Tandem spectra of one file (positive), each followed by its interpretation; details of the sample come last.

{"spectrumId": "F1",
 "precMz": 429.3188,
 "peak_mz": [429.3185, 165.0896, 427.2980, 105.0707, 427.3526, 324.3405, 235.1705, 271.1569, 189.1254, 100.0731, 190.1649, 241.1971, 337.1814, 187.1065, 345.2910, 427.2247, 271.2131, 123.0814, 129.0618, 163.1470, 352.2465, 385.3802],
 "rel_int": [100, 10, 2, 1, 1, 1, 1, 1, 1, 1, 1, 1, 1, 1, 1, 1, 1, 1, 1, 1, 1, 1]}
Tentative composition C24H45O6+. A better scan would help confirm this. Elutes at 6.6 min.
Assigned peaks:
  429.3185 C24H45O6+ (precursor)
  165.0896 C10H13O2+
  163.1470 C12H19+
  105.0707 C8H9+

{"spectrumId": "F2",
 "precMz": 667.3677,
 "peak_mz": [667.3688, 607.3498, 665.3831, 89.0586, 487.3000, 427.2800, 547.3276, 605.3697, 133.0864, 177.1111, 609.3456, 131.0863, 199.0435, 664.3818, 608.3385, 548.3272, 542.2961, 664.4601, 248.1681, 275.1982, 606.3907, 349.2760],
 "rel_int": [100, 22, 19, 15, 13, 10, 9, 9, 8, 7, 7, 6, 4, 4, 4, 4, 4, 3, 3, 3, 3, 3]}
Small ions: 131.0863 C10H11+, 89.0586 C4H9O2+. Often a marker: 89.0586 (polyethylene glycol unit); isomers are possible. No confident formula. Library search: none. Elutes at 6.6 min.

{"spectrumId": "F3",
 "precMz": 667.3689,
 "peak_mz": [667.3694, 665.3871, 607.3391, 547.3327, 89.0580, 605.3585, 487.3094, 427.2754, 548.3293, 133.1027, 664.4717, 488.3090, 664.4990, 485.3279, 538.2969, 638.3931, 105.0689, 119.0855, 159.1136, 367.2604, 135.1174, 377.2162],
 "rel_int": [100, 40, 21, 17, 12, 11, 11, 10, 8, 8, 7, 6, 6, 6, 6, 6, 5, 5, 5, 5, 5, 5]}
Small ions: 135.1174 C10H15+, 119.0855 C9H11+, 105.0689 C8H9+. No confident formula. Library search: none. Elutes at 6.6 min.

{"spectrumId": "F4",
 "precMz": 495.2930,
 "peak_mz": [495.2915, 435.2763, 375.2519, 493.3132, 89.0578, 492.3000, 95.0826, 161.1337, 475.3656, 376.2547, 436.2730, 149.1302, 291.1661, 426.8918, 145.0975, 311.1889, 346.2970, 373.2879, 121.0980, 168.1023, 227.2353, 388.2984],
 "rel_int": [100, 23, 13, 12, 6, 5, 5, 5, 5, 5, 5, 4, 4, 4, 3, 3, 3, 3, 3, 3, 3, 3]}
Tentative composition C25H44NaO8+. A better scan would help confirm this. Elutes at 6.6 min.

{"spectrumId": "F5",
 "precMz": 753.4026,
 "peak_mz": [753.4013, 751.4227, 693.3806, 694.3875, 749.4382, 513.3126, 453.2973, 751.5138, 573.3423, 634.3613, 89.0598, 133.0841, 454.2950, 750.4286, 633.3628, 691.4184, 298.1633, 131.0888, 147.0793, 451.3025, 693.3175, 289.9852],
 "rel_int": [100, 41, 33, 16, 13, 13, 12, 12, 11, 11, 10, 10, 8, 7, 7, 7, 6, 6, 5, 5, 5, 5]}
Mass differences fit C2H4O2 to 693.3806. Small ions: 89.0598 C4H9O2+. Often a marker: 89.0598 (polyethylene glycol unit); isomers are possible. No confident formula. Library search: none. Elutes at 6.6 min.

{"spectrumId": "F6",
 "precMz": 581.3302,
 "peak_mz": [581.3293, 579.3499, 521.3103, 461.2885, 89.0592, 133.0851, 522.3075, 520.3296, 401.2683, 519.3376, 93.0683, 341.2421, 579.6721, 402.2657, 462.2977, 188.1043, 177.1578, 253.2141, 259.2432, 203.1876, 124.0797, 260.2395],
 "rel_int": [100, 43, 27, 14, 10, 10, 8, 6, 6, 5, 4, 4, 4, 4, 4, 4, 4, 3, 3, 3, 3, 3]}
Tentative composition C29H50NaO10+. A better scan would help confirm this. Elutes at 6.7 min.

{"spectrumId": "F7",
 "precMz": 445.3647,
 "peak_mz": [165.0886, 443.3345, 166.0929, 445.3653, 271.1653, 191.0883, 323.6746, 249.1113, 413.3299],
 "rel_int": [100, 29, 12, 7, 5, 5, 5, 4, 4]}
Tentative composition C29H49O3+. A better scan would help confirm this. Much of the strong signal is not assigned to this ion. Elutes at 6.7 min.

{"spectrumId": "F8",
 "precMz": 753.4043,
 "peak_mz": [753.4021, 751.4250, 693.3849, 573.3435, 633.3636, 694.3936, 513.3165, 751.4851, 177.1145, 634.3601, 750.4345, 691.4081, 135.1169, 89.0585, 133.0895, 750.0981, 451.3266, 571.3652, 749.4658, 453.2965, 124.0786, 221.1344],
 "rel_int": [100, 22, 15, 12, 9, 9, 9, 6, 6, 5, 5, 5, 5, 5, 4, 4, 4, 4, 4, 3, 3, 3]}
Mass differences fit C2H4O2 to 693.3849. Small ions: 135.1169 C10H15+. No confident formula. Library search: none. Elutes at 6.7 min.

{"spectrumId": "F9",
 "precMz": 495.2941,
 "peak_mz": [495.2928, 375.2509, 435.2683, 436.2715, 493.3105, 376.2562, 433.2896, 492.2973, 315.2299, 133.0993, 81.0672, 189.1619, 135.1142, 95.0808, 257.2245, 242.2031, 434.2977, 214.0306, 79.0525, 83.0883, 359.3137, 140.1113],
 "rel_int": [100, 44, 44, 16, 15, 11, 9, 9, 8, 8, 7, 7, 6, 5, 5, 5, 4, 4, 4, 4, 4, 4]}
Tentative composition C25H44NaO8+. A better scan would help confirm this. Elutes at 6.7 min.
Assigned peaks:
  495.2928 C25H44NaO8+ (precursor)
  435.2683 C23H40NaO6+
  433.2896 C24H42NaO5+
  359.3137 C21H43O4+
  315.2299 C19H32NaO2+
  242.2031 C18H26+•

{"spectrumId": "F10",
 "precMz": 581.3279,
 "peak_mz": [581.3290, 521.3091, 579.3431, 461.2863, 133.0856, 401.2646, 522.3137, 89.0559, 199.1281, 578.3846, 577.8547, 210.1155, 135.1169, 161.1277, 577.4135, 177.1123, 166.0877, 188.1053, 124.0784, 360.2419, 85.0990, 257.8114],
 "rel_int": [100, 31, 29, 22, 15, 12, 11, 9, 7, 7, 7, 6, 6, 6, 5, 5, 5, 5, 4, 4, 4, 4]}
Tentative composition C31H49O10+. A better scan would help confirm this. Elutes at 6.7 min.

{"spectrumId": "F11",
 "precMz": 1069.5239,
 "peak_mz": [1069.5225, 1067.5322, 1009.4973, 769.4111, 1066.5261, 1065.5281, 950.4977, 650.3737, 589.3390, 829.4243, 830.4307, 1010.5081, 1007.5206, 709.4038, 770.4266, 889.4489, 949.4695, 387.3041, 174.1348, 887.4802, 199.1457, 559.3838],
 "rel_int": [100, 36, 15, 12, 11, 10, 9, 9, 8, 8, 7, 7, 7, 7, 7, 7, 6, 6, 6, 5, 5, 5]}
Tentative composition C51H82NaO22+. A better scan would help confirm this. Elutes at 6.7 min.
Assigned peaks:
  1069.5225 C51H82NaO22+ (precursor)
  1007.5206 C50H80NaO19+
  949.4695 C47H74NaO18+
  889.4489 C45H70NaO16+
  769.4111 C41H62NaO12+
  387.3041 C29H39+

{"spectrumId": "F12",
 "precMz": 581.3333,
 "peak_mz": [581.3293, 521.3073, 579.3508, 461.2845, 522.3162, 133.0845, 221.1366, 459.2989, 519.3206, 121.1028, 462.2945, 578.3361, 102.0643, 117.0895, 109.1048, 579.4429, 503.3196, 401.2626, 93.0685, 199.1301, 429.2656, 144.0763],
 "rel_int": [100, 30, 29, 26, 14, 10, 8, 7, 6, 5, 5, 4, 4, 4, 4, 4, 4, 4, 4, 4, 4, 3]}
Tentative composition C31H49O10+. A better scan would help confirm this. Elutes at 6.7 min.

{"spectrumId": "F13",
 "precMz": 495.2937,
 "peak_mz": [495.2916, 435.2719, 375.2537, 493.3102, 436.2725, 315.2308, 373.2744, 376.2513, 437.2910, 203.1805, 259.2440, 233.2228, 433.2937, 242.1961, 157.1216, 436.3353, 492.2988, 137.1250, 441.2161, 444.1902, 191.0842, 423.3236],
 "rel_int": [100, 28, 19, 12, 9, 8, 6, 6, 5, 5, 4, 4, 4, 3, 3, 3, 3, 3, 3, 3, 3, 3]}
Likely formula C25H44O8 ([M+Na]+, ion C25H44NaO8+). A better scan would help confirm this. Elutes at 6.7 min.
Assigned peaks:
  495.2916 C25H44NaO8+ (precursor)
  437.2910 C25H41O6+
  435.2719 C23H40NaO6+
  433.2937 C24H42NaO5+
  375.2537 C23H35O4+
  373.2744 C24H37O3+
  315.2308 C19H32NaO2+
  191.0842 C15H11+
  157.1216 C9H17O2+

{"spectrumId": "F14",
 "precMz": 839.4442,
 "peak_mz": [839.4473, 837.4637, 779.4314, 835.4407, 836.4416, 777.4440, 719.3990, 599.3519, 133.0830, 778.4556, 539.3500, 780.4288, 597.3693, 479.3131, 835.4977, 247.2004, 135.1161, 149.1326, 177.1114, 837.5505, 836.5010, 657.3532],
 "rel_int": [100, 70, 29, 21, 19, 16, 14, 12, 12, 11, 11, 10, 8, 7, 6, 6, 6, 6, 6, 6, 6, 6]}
Small ions: 149.1326 C11H17+, 135.1161 C10H15+. No confident formula. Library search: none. Elutes at 6.7 min.

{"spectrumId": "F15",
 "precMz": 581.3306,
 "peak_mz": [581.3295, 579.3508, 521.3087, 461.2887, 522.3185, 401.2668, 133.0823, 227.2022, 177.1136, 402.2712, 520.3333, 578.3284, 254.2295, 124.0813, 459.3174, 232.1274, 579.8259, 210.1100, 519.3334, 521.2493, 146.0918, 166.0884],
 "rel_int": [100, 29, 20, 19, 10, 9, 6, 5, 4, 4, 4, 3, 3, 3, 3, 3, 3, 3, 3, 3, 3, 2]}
Tentative composition C31H49O10+. A better scan would help confirm this. Elutes at 6.7 min.

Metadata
Source: Homo sapiens
Acquired on: maXis impact HD
Study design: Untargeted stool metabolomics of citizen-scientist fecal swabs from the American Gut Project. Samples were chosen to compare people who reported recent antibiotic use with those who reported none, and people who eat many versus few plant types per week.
Material: stool (fecal swab)
Extract: 90% ethanol-water
Method: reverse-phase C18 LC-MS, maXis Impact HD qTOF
Title: American Gut Phase 1 - Metabolomics
Keywords: human, stool, fecal, metabolome
